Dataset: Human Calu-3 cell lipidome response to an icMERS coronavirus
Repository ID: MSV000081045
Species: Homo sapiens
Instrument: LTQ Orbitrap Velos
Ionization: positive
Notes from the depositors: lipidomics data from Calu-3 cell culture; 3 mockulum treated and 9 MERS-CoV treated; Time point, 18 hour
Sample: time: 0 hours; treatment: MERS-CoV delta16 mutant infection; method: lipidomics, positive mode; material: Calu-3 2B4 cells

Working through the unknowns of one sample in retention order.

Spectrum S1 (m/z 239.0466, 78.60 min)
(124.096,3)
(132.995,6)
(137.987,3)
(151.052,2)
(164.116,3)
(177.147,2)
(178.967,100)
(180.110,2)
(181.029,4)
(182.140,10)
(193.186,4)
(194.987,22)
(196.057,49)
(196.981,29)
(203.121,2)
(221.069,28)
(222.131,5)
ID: Likely inorganic or metal-containing ion. This scan alone may not settle the call.

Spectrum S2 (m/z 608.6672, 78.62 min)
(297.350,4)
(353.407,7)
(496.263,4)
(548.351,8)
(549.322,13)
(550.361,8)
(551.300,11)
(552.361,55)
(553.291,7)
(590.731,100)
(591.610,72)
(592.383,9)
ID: Best ion formula, uncertain: C41H86NO+. This scan alone may not settle the call.

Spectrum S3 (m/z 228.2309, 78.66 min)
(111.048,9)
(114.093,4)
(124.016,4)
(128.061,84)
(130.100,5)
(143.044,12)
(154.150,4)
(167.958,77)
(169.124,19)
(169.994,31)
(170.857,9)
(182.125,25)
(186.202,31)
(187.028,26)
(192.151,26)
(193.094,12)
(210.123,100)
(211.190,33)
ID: Best ion formula, uncertain: C14H30NO+. Much of the strong signal is not assigned to this ion.
